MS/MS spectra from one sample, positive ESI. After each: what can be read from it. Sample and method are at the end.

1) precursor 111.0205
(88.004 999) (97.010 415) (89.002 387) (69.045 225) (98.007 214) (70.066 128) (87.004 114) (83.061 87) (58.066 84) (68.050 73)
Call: No confident match or formula. Observed at 402 s.

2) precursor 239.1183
(239.118 999) [precursor] (90.977 529) (146.060 326) [C9H8NO+ loss of C6H7N] (147.068 253) [C9H9NO+•] (100.112 145) (105.034 127) [C7H5O+] (135.117 107) (89.060 105) (163.076 90) (198.092 79) [C13H12NO+ loss of C2H3N]
Call: Tentative composition C15H15N2O+. This spectrum alone may not be enough to confirm it. Estimated probability 0.84. Observed at 404 s.

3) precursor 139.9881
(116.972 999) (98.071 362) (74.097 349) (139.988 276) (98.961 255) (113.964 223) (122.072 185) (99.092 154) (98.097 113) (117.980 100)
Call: Reads as inorganic or metal-containing ion. This scan alone may not settle the call. Estimated probability 0.78. Observed at 407 s.

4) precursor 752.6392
(95.086 999) [C7H11+] (81.070 876) [C6H9+] (389.305 584) [C25H41O3+] (109.101 535) [C8H13+] (57.070 527) [C4H9+] (253.071 522) [C12H13O6+] (67.055 519) [C5H7+] (69.070 455) [C5H9+] (71.086 427) [C5H11+] (93.070 412) [C7H9+]
Call: Tentative composition C45H86NO7+. Observed at 410 s.

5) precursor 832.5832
(146.982 999) [C2H5NaO4P+] (86.097 815) [C5H12N+] (184.074 660) (95.086 435) [C7H11+] (81.070 400) [C6H9+] (67.055 292) [C5H7+] (109.101 212) [C8H13+] (69.070 184) [C5H9+] (57.070 167) [C4H9+] (93.070 160) [C7H9+]
Call: Ion C46H84NNaO8P+, likely [M+Na]+ of C46H84NO8P; structure open. Estimated probability 0.81. Observed at 413 s.

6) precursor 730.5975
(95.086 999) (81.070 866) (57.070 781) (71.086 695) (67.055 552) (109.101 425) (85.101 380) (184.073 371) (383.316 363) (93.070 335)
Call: Formula candidates: C45H80NO6+ (100% of fragment height). If right, neutral C45H76O6, [M+NH4]+. If C45H80NO6+: peaks explained: 383.316 C23H43O4+, 109.101 C8H13+, 95.086 C7H11+, 93.070 C7H9+, 85.101 C6H13+, 81.070 C6H9+, 71.086 C5H11+, 67.055 C5H7+, 57.070 C4H9+. Observed at 413 s.

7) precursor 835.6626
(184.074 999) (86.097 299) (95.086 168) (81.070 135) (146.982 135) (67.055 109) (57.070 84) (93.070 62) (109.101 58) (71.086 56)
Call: Low-mass fragments fit 109.101 C8H13+, 95.086 C7H11+, 93.070 C7H9+, 86.097 C5H12N+, 81.070 C6H9+, 71.086 C5H11+, 67.055 C5H7+, 57.070 C4H9+. Observed at 414 s.

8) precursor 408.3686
(89.060 999) (195.123 771) [C8H19O5+] (133.086 505) (151.097 125) [C6H15O4+] (196.127 88) (135.117 88) [C10H15+] (57.070 84) [C4H9+] (67.055 73) [C5H7+] (177.112 71) (81.070 68) [C6H9+]
Call: Tentatively 2-[2-[2-(2-tetradecoxyethoxy)ethoxy]ethoxy]ethanol, CCCCCCCCCCCCCCOCCOCCOCCOCCO or a related isomer (C22H46O5, [M+NH4]+). Class: Organooxygen compounds. Estimated probability 0.62. Observed at 414 s.
Candidates for C22H46O5 [M+NH4]+, with the chance of each: 2-[2-[2-(2-tetradecoxyethoxy)ethoxy]ethoxy]ethanol, CCCCCCCCCCCCCCOCCOCCOCCOCCO 0.62; not listed 0.38

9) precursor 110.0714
(110.071 999) [precursor] (88.004 201) (69.045 185) [C3H5N2+ loss of C2H3N] (70.066 109) [C4H8N+ loss of CN2] (97.010 88) (68.050 59) [C4H6N+ loss of CH2N2] (87.004 55) (89.002 48) (83.061 38) [C4H7N2+ loss of HCN] (93.045 22) [C5H5N2+ loss of NH3]
Call: The ion is C5H8N3+. Estimated probability 1.00. Observed at 414 s.

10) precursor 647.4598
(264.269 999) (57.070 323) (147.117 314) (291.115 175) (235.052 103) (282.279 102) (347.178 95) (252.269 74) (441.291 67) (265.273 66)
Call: The ion is C42H64O3P+. This scan alone may not settle the call. Some main peaks are unassigned, so the spectrum may be mixed. Observed at 419 s.

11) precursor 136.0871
(136.087 999) [precursor] (96.056 426) [C4H6N3+ loss of C3H4] (109.076 367) [C6H9N2+ loss of HCN] (95.061 367) [C5H7N2+ loss of C2H3N] (55.030 204) [C2H3N2+ loss of C5H7N] (110.071 169) [C5H8N3+ loss of C2H2] (96.068 167) (68.050 157) [C4H6N+ loss of C3H4N2] (55.042 122) (56.050 115) [C3H6N+ loss of C4H4N2]
Call: Tentative composition C7H10N3+. Estimated probability 0.82. Observed at 421 s.

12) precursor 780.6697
(95.086 999) [C7H11+] (81.070 800) [C6H9+] (57.070 470) [C4H9+] (71.086 430) [C5H11+] (109.101 429) [C8H13+] (67.055 426) [C5H7+] (69.070 349) [C5H9+] (83.086 347) [C6H11+] (146.982 277) (135.117 232) [C10H15+]
Call: Ion C47H90NO7+, likely [M+NH4]+ of C47H86O7; structure open. Estimated probability 0.76. Observed at 421 s.

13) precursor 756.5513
(146.982 999) [C2H5NaO4P+] (95.086 945) [C7H11+] (57.070 769) [C4H9+] (81.070 734) [C6H9+] (71.086 697) [C5H11+] (86.097 510) [C5H12N+] (109.101 477) [C8H13+] (67.055 387) [C5H7+] (85.101 365) [C6H13+] (83.086 305) [C6H11+]
Call: A weak lead: PE 35:0, C40H80NO8P, [M+Na]+. Estimated probability 0.58. Observed at 422 s.

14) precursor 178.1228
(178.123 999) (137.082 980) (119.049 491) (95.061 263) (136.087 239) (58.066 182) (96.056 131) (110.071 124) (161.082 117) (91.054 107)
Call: The ion is C11H16NO+. Observed at 422 s.

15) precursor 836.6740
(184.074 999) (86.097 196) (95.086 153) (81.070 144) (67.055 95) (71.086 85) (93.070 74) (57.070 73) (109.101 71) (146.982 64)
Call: Low-mass fragments fit 109.101 C8H13+, 95.086 C7H11+, 93.070 C7H9+, 86.097 C5H12N+, 81.070 C6H9+, 71.086 C5H11+, 67.055 C5H7+, 57.070 C4H9+. Observed at 424 s.

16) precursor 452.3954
(89.060 999) (239.149 565) [C10H23O6+] (133.086 559) (177.112 80) (57.070 78) [C4H9+] (339.816 60) (392.874 51) (63.956 47) (87.044 47) [C4H7O2+] (62.028 43)
Call: [M+NH4]+ of C24H50O6; probably CCCCCCCCCCCCCCOCCOCCOCCOCCOCCO or a near isomer. Class: Organooxygen compounds. Estimated probability 0.74. Observed at 424 s.
Candidates for C24H50O6 [M+NH4]+, with the chance of each: CCCCCCCCCCCCCCOCCOCCOCCOCCOCCO 0.74; not listed 0.26

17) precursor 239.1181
(239.118 999) [precursor] (146.060 236) [C9H8NO+ loss of C6H7N] (147.068 186) [C9H9NO+•] (100.112 162) (135.117 110) (225.103 93) [C14H13N2O+ loss of CH2] (123.080 80) [C8H11O+] (89.060 79) (167.155 74) (198.092 70) [C13H12NO+ loss of C2H3N]
Call: Ion C15H15N2O+, likely [M+H]+ of C15H14N2O; structure open. This scan alone may not settle the call. Estimated probability 0.77. Observed at 430 s.

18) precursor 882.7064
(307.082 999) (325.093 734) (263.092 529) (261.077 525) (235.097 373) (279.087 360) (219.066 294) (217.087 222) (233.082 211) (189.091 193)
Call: No confident match or formula. Observed at 431 s.

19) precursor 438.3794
(89.060 999) (239.149 579) [C10H23O6+] (133.086 538) (57.070 170) [C4H9+] (95.086 161) [C7H11+] (71.086 148) [C5H11+] (81.070 122) [C6H9+] (85.101 71) [C6H13+] (109.101 69) [C8H13+] (177.113 66)
Call: Ion C23H52NO6+, likely [M+NH4]+ of C23H48O6; structure open. Class: Organooxygen compounds. Estimated probability 0.85. Observed at 431 s.
Candidates for C23H48O6 [M+NH4]+, with the chance of each: 2-[2-[2-[2-(2-tridecoxyethoxy)ethoxy]ethoxy]ethoxy]ethanol, CCCCCCCCCCCCCOCCOCCOCCOCCOCCO 0.13; CCCCCCCCCCCC(C)OCCOCCOCCOCCOCCO (in silico) 0.08; CCCCCCCC(CCCCC)OCCOCCOCCOCCOCCO 0.03; not listed 0.76

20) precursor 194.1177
(135.117 999) [C10H15+ loss of CHNO2] (194.118 809) [precursor] (135.044 499) [C8H7O2+ loss of C3H9N] (89.060 369) (136.087 188) (58.066 178) [C3H8N+] (113.082 122) (93.070 120) [C7H9+] (107.086 114) [C8H11+ loss of C3H5NO2] (60.045 109) [C2H6NO+]
Call: Tentative composition C11H16NO2+. This spectrum alone may not be enough to confirm it. Estimated probability 0.76. Observed at 432 s.

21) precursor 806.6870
(95.086 999) [C7H11+] (81.070 958) [C6H9+] (67.055 602) [C5H7+] (109.101 476) [C8H13+] (57.070 425) [C4H9+] (71.086 420) [C5H11+] (83.086 411) [C6H11+] (93.070 356) [C7H9+] (69.070 353) [C5H9+] (121.101 324) [C9H13+]
Call: Tentative composition C49H92NO7+. Observed at 433 s.

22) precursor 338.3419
(338.342 999) [precursor] (256.264 962) [C16H34NO+ loss of C6H10] (257.268 169) (83.086 61) [C6H11+] (102.091 50) [C5H12NO+] (89.060 46) (101.060 39)
Call: [M+H]+ of C22H43NO; probably N-cyclohexylhexadecanamide, CCCCCCCCCCCCCCCC(=O)NC1CCCCC1 or a near isomer. Class: Fatty Acyls. Estimated probability 0.73. Observed at 435 s.
Candidates for C22H43NO [M+H]+, with the chance of each: N-cyclohexylhexadecanamide, CCCCCCCCCCCCCCCC(=O)NC1CCCCC1 0.73; not listed 0.27

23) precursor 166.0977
(125.082 999) (124.087 690) [C6H10N3+ loss of C2H2O] (83.024 272) [C3H3N2O+ loss of C5H9N] (166.098 154) [precursor] (83.061 126) [C4H7N2+ loss of C4H5NO] (109.076 111) [C6H9N2+ loss of C2H3NO] (150.103 101) (148.087 98) [C8H10N3+ loss of H2O] (122.071 86) [C6H8N3+ loss of C2H4O] (107.061 86) [C6H7N2+ loss of C2H5NO]
Call: Tentative composition C8H12N3O+. Estimated probability 0.54. Observed at 438 s.

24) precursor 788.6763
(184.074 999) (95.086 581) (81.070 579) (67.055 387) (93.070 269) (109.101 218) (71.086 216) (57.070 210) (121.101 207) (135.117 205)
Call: Low-mass fragments fit 135.117 C10H15+, 121.101 C9H13+, 109.101 C8H13+, 95.086 C7H11+, 93.070 C7H9+, 81.070 C6H9+, 71.086 C5H11+, 67.055 C5H7+, 57.070 C4H9+. Observed at 442 s.

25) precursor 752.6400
(95.086 999) [C7H11+] (81.070 742) [C6H9+] (57.070 599) [C4H9+] (71.086 527) [C5H11+] (439.379 494) [C27H51O4+] (109.101 479) [C8H13+] (67.055 410) [C5H7+] (69.070 335) [C5H9+] (85.101 321) [C6H13+] (83.086 294) [C6H11+]
Call: Tentative composition C45H86NO7+. Observed at 443 s.

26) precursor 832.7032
(95.086 999) [C7H11+] (81.070 885) [C6H9+] (67.055 621) [C5H7+] (57.070 356) [C4H9+] (109.101 356) [C8H13+] (93.070 330) [C7H9+] (83.086 314) [C6H11+] (121.101 297) [C9H13+] (79.055 264) [C6H7+] (107.086 263) [C8H11+]
Call: Tentative composition C51H94NO7+. Observed at 443 s.

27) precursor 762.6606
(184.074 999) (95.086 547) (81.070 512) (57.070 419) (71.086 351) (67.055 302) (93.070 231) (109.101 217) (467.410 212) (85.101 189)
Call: Low-mass fragments fit 109.101 C8H13+, 95.086 C7H11+, 93.070 C7H9+, 85.101 C6H13+, 81.070 C6H9+, 71.086 C5H11+, 67.055 C5H7+, 57.070 C4H9+. Observed at 444 s.

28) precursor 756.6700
(95.086 999) [C7H11+] (57.070 892) [C4H9+] (81.070 879) [C6H9+] (71.086 635) [C5H11+] (109.101 510) [C8H13+] (67.055 501) [C5H7+] (85.101 453) [C6H13+] (83.086 400) [C6H11+] (69.070 332) [C5H9+] (97.101 265) [C7H13+]
Call: Tentative composition C45H90NO7+. Observed at 444 s.

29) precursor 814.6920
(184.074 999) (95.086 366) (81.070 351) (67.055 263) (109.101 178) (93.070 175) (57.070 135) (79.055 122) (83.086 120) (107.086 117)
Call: Low-mass fragments fit 109.101 C8H13+, 107.086 C8H11+, 95.086 C7H11+, 93.070 C7H9+, 83.086 C6H11+, 81.070 C6H9+, 79.055 C6H7+, 67.055 C5H7+, 57.070 C4H9+. Observed at 445 s.

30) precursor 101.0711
(59.061 999) [C2H7N2+ loss of C2H2O] (58.053 112) (72.069 103) (58.066 90) [C3H8N+ loss of HNCO] (60.045 73) [C2H6NO+ loss of C2H3N] (101.071 64) [precursor]
Call: Ion C4H9N2O+, likely [M+H]+ of C4H8N2O; structure open. Estimated probability 0.82. Observed at 446 s.

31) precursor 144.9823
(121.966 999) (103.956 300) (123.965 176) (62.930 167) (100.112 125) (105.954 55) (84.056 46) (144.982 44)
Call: Reads as inorganic or metal-containing ion. Estimated probability 0.80. Observed at 447 s.

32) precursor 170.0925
(100.112 999) (124.087 567) [C6H10N3+ loss of CH2O2] (59.061 399) [C2H7N2+] (111.092 305) [C6H11N2+ loss of CHNO2] (83.061 270) [C4H7N2+ loss of C3H5NO2] (98.048 255) (139.074 187) [C6H9N3O+•] (98.071 175) [C4H8N3+ loss of C3H4O2] (110.071 153) [C5H8N3+ loss of C2H4O2] (113.107 110)
Call: Ion C7H12N3O2+, likely [M+H]+ of C7H11N3O2; structure open. Estimated probability 0.78. Observed at 448 s.
Candidates, with the chance of each: 1-Methyl-L-histidine, Cn1cnc(CC(N)C(=O)O)c1 as [M+H]+ 0.06; 3-methylhistidine, C[n+]1c[nH]cc1CC(N)C(=O)O as [M+H]+ 0.06; 2-(1H-imidazol-5-ylmethylamino)propanoic acid, CC(NCc1cnc[nH]1)C(=O)O as [M+H]+ 0.04; not listed 0.84

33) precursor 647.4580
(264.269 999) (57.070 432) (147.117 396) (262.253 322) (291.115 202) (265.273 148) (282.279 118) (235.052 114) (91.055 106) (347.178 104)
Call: Low-mass fragments fit 147.117 C11H15+, 91.055 C7H7+, 57.070 C4H9+. Observed at 452 s.

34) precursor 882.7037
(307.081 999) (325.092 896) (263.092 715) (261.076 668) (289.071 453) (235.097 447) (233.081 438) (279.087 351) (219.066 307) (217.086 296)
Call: Unassigned. Observed at 454 s.

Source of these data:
MS platform: Q Exactive
Run type: blank
Method: C18 positive mode DDA Q Exactive
Project: Maternal Infant Mouse Antibiotics
